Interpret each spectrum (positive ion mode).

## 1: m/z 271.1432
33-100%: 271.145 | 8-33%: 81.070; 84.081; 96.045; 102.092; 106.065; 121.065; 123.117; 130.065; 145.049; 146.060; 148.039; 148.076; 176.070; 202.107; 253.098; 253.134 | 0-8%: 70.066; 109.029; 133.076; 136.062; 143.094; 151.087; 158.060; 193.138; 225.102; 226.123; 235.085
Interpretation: Precursor loses H2O to 253.134, CH3NO to 226.123, C2H6O to 225.102. Ranked ion formulas (unconfirmed): C16H19N2O2+ 0.82. The first would be C16H18N2O2 as [M+H]+. Assuming C16H19N2O2+: assigned ions: 253.134 C16H17N2O+, 226.123 C15H16NO+, 225.102 C14H13N2O+, 176.070 C10H10NO2+, 158.060 C10H8NO+, 151.087 C8H11N2O+, 148.076 C9H10NO+, 148.039 C8H6NO2+, 146.060 C9H8NO+, 133.076 C8H9N2+, 130.065 C9H8N+, 123.117 C9H15+, 121.065 C8H9O+, 109.029 C6H5O2+, 106.065 C7H8N+, 102.092 C5H12NO+, 96.045 C5H6NO+, 84.081 C5H10N+, 81.070 C6H9+, 70.066 C4H8N+. RT 7.7 min.

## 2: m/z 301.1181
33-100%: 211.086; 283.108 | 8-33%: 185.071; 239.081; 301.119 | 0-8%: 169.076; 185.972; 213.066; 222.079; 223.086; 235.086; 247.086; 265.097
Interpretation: [M+H]+ of C16H16N2O4; best candidate, uncertain: 3,4,5-trihydroxy-1-(9H-pyrido[3,4-b]indol-1-yl)pentan-1-one, O=C(CC(O)C(O)CO)c1nccc2c1[nH]c1ccccc12. Estimated probability 0.64. RT 7.8 min.
Chance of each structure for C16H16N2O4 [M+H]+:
  3,4,5-trihydroxy-1-(9H-pyrido[3,4-b]indol-1-yl)pentan-1-one, O=C(CC(O)C(O)CO)c1nccc2c1[nH]c1ccccc12, p=64%
  3,4,5-trihydroxy-2-(9H-pyrido[3,4-b]indol-1-yl)pentanal, O=CC(c1nccc2c1[nH]c1ccccc12)C(O)C(O)CO, p=3%
  none of these, p=33%
Peaks:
  185.071 C11H9N2O+
  211.086 C13H11N2O+ (loss of C3H6O3)
  235.086 C15H11N2O+ (loss of CH6O3)
  239.081 C14H11N2O2+ (loss of C2H6O2)
  247.086 C16H11N2O+ (loss of 3 H2O)
  265.097 C16H13N2O2+ (loss of 2 H2O)
  283.108 C16H15N2O3+ (loss of H2O)
  301.119 C16H17N2O4+ precursor

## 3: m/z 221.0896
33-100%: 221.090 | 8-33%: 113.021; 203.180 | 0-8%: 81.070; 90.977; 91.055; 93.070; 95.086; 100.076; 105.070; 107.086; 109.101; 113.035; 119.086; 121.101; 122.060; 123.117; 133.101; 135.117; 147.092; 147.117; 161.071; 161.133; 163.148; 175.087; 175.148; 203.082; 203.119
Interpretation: Likely formula C9H14N2O3 ([M+Na]+, ion C9H14N2NaO3+). This ion alone may not settle the call. Estimated probability 0.89. RT 5.4 min.
Peaks:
  81.070 C6H9+
  91.055 C7H7+
  93.070 C7H9+
  95.086 C7H11+
  100.076 C5H10NO+
  105.070 C8H9+
  107.086 C8H11+
  109.101 C8H13+
  113.021 C3H6NaO3+
  113.035 C4H5N2O2+
  119.086 C9H11+
  121.101 C9H13+ (loss of HN2NaO3)
  122.060 C7H8NO+ (loss of C2H6NNaO2)
  147.092 C9H11N2+ (loss of H3NaO3)
  161.071 C9H9N2O+ (loss of H5NaO2)
  221.090 C9H14N2NaO3+ precursor

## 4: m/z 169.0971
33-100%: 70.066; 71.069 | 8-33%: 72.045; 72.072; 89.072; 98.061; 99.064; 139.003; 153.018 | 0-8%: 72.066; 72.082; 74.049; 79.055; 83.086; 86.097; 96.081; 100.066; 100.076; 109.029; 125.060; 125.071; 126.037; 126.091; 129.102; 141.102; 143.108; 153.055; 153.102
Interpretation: Likely formula C8H12N2O2 ([M+H]+, ion C8H13N2O2+). Estimated probability 0.85. RT 5.2 min.
Chance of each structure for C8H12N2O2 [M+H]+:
  Cyclo(-Ala-Pro), CC1N=C(O)C2CCCN2C1=O, p=20%
  none of these, p=80%
Peaks:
  70.066 C4H8N+ (loss of C4H5NO2)
  72.045 C3H6NO+ (loss of C5H7NO)
  72.082 C4H10N+ (loss of C4H3NO2)
  83.086 C6H11+ (loss of C2H2N2O2)
  86.097 C5H12N+ (loss of C3HNO2)
  89.072 C3H9N2O+ (loss of C5H4O)
  96.081 C6H10N+ (loss of C2H3NO2)
  98.061 C5H8NO+ (loss of C3H5NO)
  100.076 C5H10NO+ (loss of C3H3NO)
  109.029 C6H5O2+ (loss of C2H8N2)
  125.060 C7H9O2+ (loss of CH4N2)

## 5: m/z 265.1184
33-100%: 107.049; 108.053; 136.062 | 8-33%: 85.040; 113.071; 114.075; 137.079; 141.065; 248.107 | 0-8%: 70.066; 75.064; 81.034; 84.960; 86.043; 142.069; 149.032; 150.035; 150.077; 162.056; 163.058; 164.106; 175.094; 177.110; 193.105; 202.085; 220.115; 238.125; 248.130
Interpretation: Tentative composition C13H17N2O4+. A better scan would help confirm this. RT 5.8 min.

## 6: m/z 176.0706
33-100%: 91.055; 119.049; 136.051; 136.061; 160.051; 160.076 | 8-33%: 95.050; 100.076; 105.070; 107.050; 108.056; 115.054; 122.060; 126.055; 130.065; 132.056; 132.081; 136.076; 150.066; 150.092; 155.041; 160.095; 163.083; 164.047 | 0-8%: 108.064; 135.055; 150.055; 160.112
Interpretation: The ion is C10H10NO2+. RT 7.4 min.

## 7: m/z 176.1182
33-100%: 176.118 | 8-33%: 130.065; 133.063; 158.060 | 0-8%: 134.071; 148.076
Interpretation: Likely formula C10H13N3 ([M+H]+, ion C10H14N3+). Estimated probability 0.78. RT 7.3 min.
Peaks:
  130.065 C9H8N+ (loss of CH6N2)
  133.063 C7H7N3+•
  134.071 C7H8N3+ (loss of C3H6)
  176.118 C10H14N3+ precursor

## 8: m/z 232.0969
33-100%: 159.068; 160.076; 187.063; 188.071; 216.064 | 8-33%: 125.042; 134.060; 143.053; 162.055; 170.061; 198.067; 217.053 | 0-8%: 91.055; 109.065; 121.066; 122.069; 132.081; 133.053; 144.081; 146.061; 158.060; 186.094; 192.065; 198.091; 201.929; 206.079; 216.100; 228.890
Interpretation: Tentative composition C13H14NO3+. This spectrum alone may not be enough to confirm it. Estimated probability 0.72. RT 6.2 min.
Peaks:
  91.055 C7H7+
  109.065 C7H9O+
  121.066 C8H9O+
  132.081 C9H10N+
  134.060 C8H8NO+ (loss of C5H6O2)
  144.081 C10H10N+ (loss of C3H4O3)
  146.061 C9H8NO+ (loss of C4H6O2)
  158.060 C10H8NO+ (loss of C3H6O2)
  159.068 C10H9NO+•
  160.076 C10H10NO+ (loss of C3H4O2)
  162.055 C9H8NO2+ (loss of C4H6O)
  170.061 C11H8NO+ (loss of C2H6O2)
  187.063 C11H9NO2+•
  188.071 C11H10NO2+ (loss of C2H4O)
  198.067 C13H10O2+•

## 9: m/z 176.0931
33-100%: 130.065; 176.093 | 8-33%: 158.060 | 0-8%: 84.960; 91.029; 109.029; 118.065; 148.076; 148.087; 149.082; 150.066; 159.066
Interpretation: Low-mass fragments fit 130.065 C9H8N+. Commonly read as 130.065 (indole methylene), though other structures fit. RT 5.0 min.

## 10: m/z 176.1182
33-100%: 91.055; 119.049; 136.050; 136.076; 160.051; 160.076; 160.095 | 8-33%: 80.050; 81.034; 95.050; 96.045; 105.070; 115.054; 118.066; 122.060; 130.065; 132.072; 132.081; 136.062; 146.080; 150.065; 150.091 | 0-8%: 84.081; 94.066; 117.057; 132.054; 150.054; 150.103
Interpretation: The ion is C10H14N3+. A better scan would help confirm this. Some main peaks are unassigned, so the spectrum may be mixed. RT 7.4 min.

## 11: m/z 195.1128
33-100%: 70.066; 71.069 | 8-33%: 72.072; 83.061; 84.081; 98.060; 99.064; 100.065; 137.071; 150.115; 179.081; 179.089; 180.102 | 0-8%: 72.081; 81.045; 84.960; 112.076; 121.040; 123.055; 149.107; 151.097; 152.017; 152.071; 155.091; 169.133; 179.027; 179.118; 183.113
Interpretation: Likely formula C10H14N2O2 ([M+H]+, ion C10H15N2O2+). Estimated probability 0.89. RT 7.7 min.
Chance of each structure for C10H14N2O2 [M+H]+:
  O=C1C2CCCN2C(=O)C2CCCN12, p=20%
  none of these, p=80%
Peaks:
  70.066 C4H8N+
  72.081 C4H10N+
  81.045 C4H5N2+
  83.061 C4H7N2+
  84.081 C5H10N+
  98.060 C5H8NO+ (loss of C5H7NO)
  112.076 C6H10NO+ (loss of C4H5NO)
  121.040 C6H5N2O+ (loss of C4H10O)
  123.055 C6H7N2O+ (loss of C4H8O)
  137.071 C7H9N2O+ (loss of C3H6O)
  149.107 C9H13N2+ (loss of CH2O2)
  150.115 C9H14N2+•
  152.071 C8H10NO2+ (loss of C2H5N)
  179.081 C9H11N2O2+ (loss of CH4)

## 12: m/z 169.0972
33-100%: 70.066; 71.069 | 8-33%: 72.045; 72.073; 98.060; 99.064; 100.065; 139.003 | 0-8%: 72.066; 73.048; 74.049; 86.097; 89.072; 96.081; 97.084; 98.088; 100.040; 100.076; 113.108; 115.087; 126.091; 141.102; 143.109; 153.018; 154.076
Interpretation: Likely formula C8H12N2O2 ([M+H]+, ion C8H13N2O2+). Estimated probability 0.84. RT 5.3 min.
Chance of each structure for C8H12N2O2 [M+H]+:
  Cyclo(-Ala-Pro), CC1N=C(O)C2CCCN2C1=O, p=37%
  none of these, p=63%
Peaks:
  70.066 C4H8N+ (loss of C4H5NO2)
  72.045 C3H6NO+ (loss of C5H7NO)
  89.072 C3H9N2O+ (loss of C5H4O)
  96.081 C6H10N+ (loss of C2H3NO2)
  98.060 C5H8NO+ (loss of C3H5NO)
  141.102 C7H13N2O+ (loss of CO)

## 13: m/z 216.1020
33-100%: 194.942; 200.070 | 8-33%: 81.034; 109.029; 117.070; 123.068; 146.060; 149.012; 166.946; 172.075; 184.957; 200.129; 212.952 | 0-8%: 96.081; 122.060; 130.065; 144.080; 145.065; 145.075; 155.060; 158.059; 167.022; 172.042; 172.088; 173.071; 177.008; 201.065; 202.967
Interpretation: The ion is C13H14NO2+. Some main peaks are unassigned, so the spectrum may be mixed. RT 7.1 min.

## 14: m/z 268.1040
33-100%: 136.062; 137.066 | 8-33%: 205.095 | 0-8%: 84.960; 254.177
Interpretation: Precursor loses C5H8O4 to 136.062. Low-mass fragments fit 136.062 C5H6N5+. Commonly read as 136.062 (protonated adenine), though other structures fit. RT 7.2 min.

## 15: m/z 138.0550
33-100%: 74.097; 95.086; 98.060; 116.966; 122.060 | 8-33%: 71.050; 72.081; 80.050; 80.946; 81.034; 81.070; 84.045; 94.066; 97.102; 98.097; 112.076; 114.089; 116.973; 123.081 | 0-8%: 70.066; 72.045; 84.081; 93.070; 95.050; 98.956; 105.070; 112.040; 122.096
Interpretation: Tentative composition C7H8NO2+. Some main peaks are unassigned, so the spectrum may be mixed. RT 7.2 min.

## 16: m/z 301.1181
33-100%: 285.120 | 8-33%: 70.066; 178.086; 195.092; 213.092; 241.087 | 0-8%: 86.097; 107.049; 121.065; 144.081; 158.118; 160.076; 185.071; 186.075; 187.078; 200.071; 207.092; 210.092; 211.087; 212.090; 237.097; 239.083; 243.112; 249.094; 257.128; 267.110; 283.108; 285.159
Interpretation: Tentative composition C16H17N2O4+. Some main peaks are unassigned, so the spectrum may be mixed. RT 8.0 min.

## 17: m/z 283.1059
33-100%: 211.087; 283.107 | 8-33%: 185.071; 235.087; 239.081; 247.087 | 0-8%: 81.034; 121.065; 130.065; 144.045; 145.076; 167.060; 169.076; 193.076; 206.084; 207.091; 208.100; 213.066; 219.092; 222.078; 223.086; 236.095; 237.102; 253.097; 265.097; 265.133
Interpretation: [M+Na]+ of C14H16N2O3; a weak lead is cyclo(tyrosyl-prolyl), O=C1NC(Cc2ccc(O)cc2)C(=O)N2CCCC12 or something close to it. This ion alone may not settle the call. Estimated probability 0.51. RT 8.1 min.
Peaks:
  167.060 C11H7N2+
  169.076 C11H9N2+
  185.071 C11H9N2O+ (loss of C3H7NaO2)
  193.076 C13H9N2+ (loss of CH7NaO3)
  207.091 C14H11N2+ (loss of H5NaO3)
  211.087 C13H11N2O+ (loss of CH5NaO2)
  213.066 C12H9N2O2+ (loss of C2H7NaO)
  223.086 C14H11N2O+ (loss of H5NaO2)
  283.107 C14H16N2NaO3+ precursor

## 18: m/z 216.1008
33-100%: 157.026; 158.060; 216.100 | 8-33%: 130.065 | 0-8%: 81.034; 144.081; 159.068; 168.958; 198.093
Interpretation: Low-mass fragments fit 130.065 C9H8N+, 81.034 C5H5O+. Commonly read as 130.065 (indole methylene), though other structures fit. RT 7.2 min.

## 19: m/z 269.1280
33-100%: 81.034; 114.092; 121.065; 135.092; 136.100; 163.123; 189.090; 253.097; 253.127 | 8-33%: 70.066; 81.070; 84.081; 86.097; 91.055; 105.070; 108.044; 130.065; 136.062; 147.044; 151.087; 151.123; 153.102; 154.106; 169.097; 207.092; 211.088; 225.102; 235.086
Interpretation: Ranked ion formulas (unconfirmed): C16H17N2O2+ 0.56. Assuming C16H17N2O2+: fragment formulas: 253.097 C15H13N2O2+, 225.102 C14H13N2O+, 207.092 C14H11N2+, 189.090 C12H13O2+, 169.097 C8H13N2O2+, 153.102 C8H13N2O+, 151.087 C8H11N2O+, 147.044 C9H7O2+, 135.092 C8H11N2+, 130.065 C9H8N+, 121.065 C8H9O+, 114.092 C6H12NO+, 108.044 C6H6NO+, 105.070 C8H9+, 91.055 C7H7+, 84.081 C5H10N+, 81.070 C6H9+, 81.034 C5H5O+, 70.066 C4H8N+. RT 8.1 min.

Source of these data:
MS platform: Q Exactive
Study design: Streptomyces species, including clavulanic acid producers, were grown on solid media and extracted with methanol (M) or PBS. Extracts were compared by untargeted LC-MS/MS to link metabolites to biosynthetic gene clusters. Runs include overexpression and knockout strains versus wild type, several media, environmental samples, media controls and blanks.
Extract: methanol
Run type: medium control
Medium: YMS
Project: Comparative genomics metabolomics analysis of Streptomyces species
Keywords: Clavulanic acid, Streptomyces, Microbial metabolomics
